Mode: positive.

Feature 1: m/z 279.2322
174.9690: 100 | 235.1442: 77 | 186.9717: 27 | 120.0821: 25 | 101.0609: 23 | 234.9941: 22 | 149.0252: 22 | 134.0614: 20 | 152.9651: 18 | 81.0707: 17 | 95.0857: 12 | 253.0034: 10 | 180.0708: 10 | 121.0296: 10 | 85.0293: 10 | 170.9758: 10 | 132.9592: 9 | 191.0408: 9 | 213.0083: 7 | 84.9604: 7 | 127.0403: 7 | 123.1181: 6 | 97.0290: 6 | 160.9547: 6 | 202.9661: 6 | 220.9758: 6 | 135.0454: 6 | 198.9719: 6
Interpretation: Low-mass fragments fit 97.0290 C5H5O2+, 95.0857 C7H11+, 85.0293 C4H5O2+, 81.0707 C6H9+. No formula scored well. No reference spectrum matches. RT 0.5 min.

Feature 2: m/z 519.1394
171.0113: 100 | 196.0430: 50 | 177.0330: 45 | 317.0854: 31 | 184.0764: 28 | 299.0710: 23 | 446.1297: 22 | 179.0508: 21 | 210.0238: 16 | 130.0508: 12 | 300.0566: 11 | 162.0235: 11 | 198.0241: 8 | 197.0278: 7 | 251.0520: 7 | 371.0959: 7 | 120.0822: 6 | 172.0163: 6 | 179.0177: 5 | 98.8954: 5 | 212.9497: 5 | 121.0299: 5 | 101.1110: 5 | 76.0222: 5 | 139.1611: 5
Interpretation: Likely formula C19H26N4O11S ([M+H]+, ion C19H27N4O11S+). Confidence 0.78. RT 0.5 min.
Annotated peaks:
m/z 76.0222 C2H6NS+
m/z 130.0508 C5H8NO3+
m/z 171.0113 C7H7O3S+
m/z 179.0508 C8H9N3S+•
m/z 184.0764 C12H10NO+
m/z 196.0430 C9H10NO2S+
m/z 198.0241 C4H8NO8+
m/z 210.0238 C5H8NO8+
m/z 300.0566 C8H14NO11+

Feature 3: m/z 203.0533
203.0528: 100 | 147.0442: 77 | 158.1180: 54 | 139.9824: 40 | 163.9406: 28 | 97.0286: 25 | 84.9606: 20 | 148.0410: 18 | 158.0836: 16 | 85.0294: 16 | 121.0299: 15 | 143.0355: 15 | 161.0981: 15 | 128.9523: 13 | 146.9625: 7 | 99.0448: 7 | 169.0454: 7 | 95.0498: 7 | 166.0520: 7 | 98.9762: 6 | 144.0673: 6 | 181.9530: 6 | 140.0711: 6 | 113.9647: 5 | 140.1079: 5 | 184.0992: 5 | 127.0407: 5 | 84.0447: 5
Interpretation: Tentative composition C6H12NaO6+. This scan alone may not settle the call. Some main peaks are unassigned, so the spectrum may be mixed. RT 0.5 min.

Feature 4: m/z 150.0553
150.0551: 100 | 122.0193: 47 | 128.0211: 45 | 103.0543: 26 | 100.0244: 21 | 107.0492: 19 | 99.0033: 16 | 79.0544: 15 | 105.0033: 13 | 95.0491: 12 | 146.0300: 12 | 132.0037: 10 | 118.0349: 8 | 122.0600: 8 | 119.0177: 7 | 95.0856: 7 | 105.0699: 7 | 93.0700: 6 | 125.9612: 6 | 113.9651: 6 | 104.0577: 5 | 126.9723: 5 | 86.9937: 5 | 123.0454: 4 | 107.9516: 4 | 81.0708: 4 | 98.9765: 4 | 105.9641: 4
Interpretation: Ion formula C8H8NO2+; adduct and structure open. RT 0.5 min.

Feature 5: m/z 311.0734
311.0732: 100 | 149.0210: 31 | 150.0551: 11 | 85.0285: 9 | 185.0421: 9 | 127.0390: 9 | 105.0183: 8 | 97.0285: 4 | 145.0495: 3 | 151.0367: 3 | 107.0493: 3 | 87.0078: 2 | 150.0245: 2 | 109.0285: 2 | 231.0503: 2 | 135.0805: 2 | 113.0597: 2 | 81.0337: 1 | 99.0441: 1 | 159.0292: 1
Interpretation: Tentative composition C12H16NaO8+. Possibly formed in the source. Confidence 0.51. RT 0.5 min.
Annotated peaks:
m/z 85.0285 C4H5O2+
m/z 87.0078 C3H3O3+
m/z 97.0285 C5H5O2+
m/z 105.0183 C3H5O4+
m/z 107.0493 C7H7O+
m/z 109.0285 C6H5O2+
m/z 113.0597 C6H9O2+
m/z 127.0390 C6H7O3+
m/z 135.0805 C9H11O+
m/z 145.0495 C6H9O4+
m/z 149.0210 C6H6NaO3+
m/z 151.0367 C6H8NaO3+
m/z 185.0421 C6H10NaO5+
m/z 231.0503 C9H11O7+ loss of C3H5NaO
m/z 311.0732 C12H16NaO8+ (precursor)

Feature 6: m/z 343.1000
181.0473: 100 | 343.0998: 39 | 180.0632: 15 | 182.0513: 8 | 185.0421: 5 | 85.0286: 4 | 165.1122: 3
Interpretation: Tentative composition C13H20NaO9+. Confidence 0.65. RT 0.5 min.
Annotated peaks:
m/z 181.0473 C7H10NaO4+
m/z 185.0421 C6H10NaO5+
m/z 343.0998 C13H20NaO9+ (precursor)

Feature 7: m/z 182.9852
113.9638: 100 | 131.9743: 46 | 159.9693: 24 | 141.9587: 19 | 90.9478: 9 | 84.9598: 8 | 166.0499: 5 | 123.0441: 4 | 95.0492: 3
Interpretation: Reads as inorganic or metal-containing ion. Confidence 0.80. RT 0.5 min.

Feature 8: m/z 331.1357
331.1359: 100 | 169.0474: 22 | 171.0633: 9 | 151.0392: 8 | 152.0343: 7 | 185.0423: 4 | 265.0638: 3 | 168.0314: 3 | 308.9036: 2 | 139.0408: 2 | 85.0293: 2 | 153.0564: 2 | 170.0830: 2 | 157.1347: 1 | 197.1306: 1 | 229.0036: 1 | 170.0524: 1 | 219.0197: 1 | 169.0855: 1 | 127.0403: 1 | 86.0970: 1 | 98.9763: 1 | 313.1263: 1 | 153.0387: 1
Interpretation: Tentative composition C13H24NaO8+. Confidence 0.51. RT 0.5 min.
Annotated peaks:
m/z 85.0293 C4H5O2+
m/z 151.0392 C8H7O3+
m/z 169.0474 C6H10NaO4+
m/z 171.0633 C6H12NaO4+
m/z 185.0423 C6H10NaO5+
m/z 331.1359 C13H24NaO8+ (precursor)

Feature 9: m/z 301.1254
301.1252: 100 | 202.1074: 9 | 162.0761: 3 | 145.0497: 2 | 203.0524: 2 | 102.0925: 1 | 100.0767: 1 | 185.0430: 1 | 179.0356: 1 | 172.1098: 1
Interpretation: Tentative composition C12H22NaO7+. This ion alone may not settle the call. RT 0.6 min.

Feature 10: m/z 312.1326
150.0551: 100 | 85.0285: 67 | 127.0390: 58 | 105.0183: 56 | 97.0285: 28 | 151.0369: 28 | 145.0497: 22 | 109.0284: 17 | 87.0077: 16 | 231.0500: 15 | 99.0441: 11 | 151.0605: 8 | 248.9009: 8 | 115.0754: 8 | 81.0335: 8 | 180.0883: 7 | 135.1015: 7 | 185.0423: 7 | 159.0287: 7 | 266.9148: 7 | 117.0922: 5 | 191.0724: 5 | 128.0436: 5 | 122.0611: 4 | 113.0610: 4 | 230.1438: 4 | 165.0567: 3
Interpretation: Low-mass fragments fit 135.1015 C6H15O3+, 105.0183 C3H5O4+, 87.0077 C3H3O3+, 85.0285 C4H5O2+. No formula scored well. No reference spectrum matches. RT 0.6 min.

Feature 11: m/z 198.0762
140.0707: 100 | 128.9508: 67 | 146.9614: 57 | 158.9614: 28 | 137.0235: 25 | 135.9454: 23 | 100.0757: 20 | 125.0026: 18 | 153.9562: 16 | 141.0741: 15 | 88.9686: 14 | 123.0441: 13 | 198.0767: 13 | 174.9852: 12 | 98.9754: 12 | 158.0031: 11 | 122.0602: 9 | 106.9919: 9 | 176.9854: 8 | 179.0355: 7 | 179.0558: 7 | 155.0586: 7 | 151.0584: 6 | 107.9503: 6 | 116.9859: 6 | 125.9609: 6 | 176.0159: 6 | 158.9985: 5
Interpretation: Tentative composition C9H12NO4+. This ion alone may not settle the call. Some main peaks are unassigned, so the spectrum may be mixed. RT 0.6 min.

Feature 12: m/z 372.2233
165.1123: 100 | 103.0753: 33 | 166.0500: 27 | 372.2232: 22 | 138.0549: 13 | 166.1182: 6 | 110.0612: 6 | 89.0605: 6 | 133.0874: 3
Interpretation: Tentative formulas, best first: C15H34NO9+ 0.58. Top candidate: [M+NH4]+ of C15H30O9. Assuming C15H34NO9+: assigned ions: 166.0500 C8H8NO3+, 165.1123 C7H17O4+, 103.0753 C5H11O2+, 89.0605 C4H9O2+. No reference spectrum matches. RT 0.6 min.

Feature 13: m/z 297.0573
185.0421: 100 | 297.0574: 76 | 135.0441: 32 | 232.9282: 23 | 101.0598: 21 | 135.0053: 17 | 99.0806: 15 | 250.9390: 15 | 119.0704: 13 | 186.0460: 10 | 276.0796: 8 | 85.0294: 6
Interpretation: Likely formula C11H14O8 ([M+Na]+, ion C11H14NaO8+). Confidence 0.78. RT 0.6 min.
Chance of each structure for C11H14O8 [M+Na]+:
O=C(OC1OC(CO)C(O)C(O)C1O)c1ccco1 (in silico) (0.11)
Erigeroside, O=c1ccocc1OC1OC(CO)C(O)C(O)C1O (0.05)
something else (0.84)
Annotated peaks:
m/z 85.0294 C4H5O2+
m/z 99.0806 C6H11O+
m/z 101.0598 C5H9O2+
m/z 119.0704 C5H11O3+
m/z 135.0053 C5H4NaO3+
m/z 135.0441 C8H7O2+
m/z 185.0421 C6H10NaO5+
m/z 297.0574 C11H14NaO8+ (precursor)

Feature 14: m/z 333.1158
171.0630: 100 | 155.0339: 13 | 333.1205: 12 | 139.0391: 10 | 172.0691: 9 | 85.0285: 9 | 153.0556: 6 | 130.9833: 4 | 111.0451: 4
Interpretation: Likely formula C12H22O9 ([M+Na]+, ion C12H22NaO9+). Confidence 0.80. RT 0.6 min.
Annotated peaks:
m/z 85.0285 C4H5O2+
m/z 111.0451 C6H7O2+
m/z 139.0391 C7H7O3+
m/z 153.0556 C8H9O3+
m/z 155.0339 C7H7O4+
m/z 171.0630 C6H12NaO4+

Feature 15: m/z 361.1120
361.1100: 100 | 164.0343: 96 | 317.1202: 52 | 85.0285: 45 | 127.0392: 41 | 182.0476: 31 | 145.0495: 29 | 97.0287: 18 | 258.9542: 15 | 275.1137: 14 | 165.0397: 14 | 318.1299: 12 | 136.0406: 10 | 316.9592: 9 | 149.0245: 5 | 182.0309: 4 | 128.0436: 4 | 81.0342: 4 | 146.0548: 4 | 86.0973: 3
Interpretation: Likely formula C13H22O10 ([M+Na]+, ion C13H22NaO10+). Confidence 0.79. RT 0.7 min.
Chance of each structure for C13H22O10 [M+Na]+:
CC(O)C(C)OC1OC(COC(=O)CC(=O)O)C(O)C(O)C1O (in silico) (0.14)
something else (0.86)
Annotated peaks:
m/z 81.0342 C5H5O+
m/z 85.0285 C4H5O2+
m/z 97.0287 C5H5O2+
m/z 127.0392 C6H7O3+
m/z 145.0495 C6H9O4+
m/z 275.1137 C12H19O7+ loss of CH3NaO3
m/z 317.1202 C12H22NaO8+ loss of CO2
m/z 361.1100 C13H22NaO10+ (precursor)

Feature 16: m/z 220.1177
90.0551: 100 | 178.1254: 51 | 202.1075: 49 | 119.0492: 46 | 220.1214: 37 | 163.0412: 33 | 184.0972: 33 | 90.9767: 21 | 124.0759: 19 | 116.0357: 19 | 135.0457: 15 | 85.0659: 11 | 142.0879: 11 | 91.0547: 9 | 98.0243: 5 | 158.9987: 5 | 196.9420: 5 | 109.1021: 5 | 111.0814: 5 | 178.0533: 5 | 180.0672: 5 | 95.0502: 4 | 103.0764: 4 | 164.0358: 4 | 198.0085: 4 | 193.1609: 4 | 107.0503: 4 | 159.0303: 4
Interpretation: Likely pantothenic acid, CC(C)(CO)C(O)C(=O)NCCC(=O)O (C9H17NO5, [M+H]+). Confidence 0.82. RT 0.7 min.
Chance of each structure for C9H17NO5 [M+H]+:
pantothenic acid, CC(C)(CO)C(O)C(=O)NCCC(=O)O (0.82)
something else (0.18)
Annotated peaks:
m/z 90.0551 C3H8NO2+
m/z 91.0547 C7H7+
m/z 95.0502 C6H7O+
m/z 98.0243 C4H4NO2+
m/z 103.0764 C5H11O2+
m/z 109.1021 C8H13+
m/z 111.0814 C7H11O+
m/z 119.0492 C8H7O+
m/z 124.0759 C7H10NO+ loss of C2H8O4
m/z 184.0972 C9H14NO3+ loss of 2 H2O
m/z 202.1075 C9H16NO4+ loss of H2O

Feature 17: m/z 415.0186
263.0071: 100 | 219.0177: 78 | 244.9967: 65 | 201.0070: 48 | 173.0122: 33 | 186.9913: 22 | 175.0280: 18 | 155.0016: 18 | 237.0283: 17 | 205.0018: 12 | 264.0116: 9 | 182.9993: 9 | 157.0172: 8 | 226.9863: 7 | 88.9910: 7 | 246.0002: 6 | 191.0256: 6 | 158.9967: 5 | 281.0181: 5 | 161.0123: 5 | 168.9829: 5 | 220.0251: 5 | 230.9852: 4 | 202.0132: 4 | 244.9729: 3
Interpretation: Reads as metal adduct ion. Confidence 0.69. RT 0.7 min.

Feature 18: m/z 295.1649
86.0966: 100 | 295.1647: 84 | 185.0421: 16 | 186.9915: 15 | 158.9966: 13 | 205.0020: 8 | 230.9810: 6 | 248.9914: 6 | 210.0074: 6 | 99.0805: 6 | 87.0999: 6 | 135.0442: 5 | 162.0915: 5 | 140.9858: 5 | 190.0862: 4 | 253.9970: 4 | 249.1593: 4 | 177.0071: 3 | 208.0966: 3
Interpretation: [M+H]+ of C15H22N2O4; probably H-Leu-Tyr-OH, CC(C)CC(N)C(=O)NC(Cc1ccc(O)cc1)C(=O)O or a near isomer. This scan alone may not settle the call. Confidence 0.70. RT 0.7 min.
Chance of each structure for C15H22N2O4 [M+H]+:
H-Leu-Tyr-OH, CC(C)CC(N)C(=O)NC(Cc1ccc(O)cc1)C(=O)O (0.15)
Ile-Tyr, CCC(C)C(N)C(=O)NC(Cc1ccc(O)cc1)C(=O)O (0.10)
something else (0.75)
Annotated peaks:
m/z 86.0966 C5H12N+
m/z 99.0805 C6H11O+
m/z 135.0442 C8H7O2+
m/z 162.0915 C10H12NO+
m/z 295.1647 C15H23N2O4+ (precursor)

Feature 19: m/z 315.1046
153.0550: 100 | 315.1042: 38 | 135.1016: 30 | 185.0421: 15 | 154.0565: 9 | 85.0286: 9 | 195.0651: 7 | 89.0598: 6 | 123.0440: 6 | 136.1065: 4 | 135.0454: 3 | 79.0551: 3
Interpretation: Tentative composition C12H20NaO8+. This scan alone may not settle the call. Confidence 0.72. RT 0.7 min.
Annotated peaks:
m/z 85.0286 C4H5O2+
m/z 89.0598 C4H9O2+
m/z 123.0440 C7H7O2+
m/z 135.1016 C6H15O3+
m/z 153.0550 C8H9O3+
m/z 185.0421 C6H10NaO5+
m/z 195.0651 C10H11O4+
m/z 315.1042 C12H20NaO8+ (precursor)

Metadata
Source: Zea mays
Instrument: Q-Exactive
Preparation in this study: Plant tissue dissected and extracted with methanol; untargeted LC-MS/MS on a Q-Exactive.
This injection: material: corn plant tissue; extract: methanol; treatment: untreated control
Dataset: Corn-Bacillus Interaction V
Keywords: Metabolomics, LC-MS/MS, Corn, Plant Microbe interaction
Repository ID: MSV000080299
